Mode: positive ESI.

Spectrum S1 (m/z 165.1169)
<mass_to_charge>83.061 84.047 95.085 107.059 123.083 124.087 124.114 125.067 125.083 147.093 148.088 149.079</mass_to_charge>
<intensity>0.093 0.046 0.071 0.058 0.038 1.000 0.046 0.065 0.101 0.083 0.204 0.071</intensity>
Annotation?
Unknown. tR 10.1 min.

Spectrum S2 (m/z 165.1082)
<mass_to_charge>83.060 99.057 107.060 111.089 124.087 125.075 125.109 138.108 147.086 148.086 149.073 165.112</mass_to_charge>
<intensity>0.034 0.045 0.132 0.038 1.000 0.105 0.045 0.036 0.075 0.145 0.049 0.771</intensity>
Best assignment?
No annotation. tR 10.1 min.

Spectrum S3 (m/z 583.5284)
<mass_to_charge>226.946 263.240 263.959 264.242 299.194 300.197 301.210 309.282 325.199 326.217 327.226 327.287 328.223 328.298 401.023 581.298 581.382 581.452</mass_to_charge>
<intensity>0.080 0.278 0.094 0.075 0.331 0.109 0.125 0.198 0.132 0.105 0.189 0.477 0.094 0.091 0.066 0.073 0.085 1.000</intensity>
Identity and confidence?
Ion formula probably C36H71O5+. tR 10.0 min.

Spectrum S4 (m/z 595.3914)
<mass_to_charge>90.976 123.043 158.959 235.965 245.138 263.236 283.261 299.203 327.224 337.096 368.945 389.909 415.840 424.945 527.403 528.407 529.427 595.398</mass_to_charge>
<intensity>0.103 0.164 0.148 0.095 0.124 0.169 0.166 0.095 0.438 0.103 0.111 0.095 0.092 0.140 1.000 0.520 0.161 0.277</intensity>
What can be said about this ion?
Unknown. tR 9.5 min.

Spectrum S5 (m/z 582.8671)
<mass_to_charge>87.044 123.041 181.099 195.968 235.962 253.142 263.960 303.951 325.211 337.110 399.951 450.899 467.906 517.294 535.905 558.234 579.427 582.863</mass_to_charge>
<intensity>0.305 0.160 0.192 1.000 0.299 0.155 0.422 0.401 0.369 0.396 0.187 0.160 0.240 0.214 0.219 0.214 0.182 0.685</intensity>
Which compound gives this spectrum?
Fragments with one fitting formula: 87.044 C4H7O2+. tR 10.2 min.

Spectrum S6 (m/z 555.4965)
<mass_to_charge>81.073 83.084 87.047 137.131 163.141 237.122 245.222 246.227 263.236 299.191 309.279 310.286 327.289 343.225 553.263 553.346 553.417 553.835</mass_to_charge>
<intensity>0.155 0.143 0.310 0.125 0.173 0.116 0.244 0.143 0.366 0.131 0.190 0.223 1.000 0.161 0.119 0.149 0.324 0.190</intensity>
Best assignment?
Ion formula probably C34H67O5+. Much of the strong signal is not assigned to this ion. tR 9.5 min.

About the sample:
Sample origin: Homo sapiens
Mass spectrometer: impact
This injection: method: C18 reverse phase, ESI positive, Maxis Impact HD; material: feces; time: day 2; clinical group: healthy; extract: ethanol-water (9:1)
Dataset: Malawi Legume Study
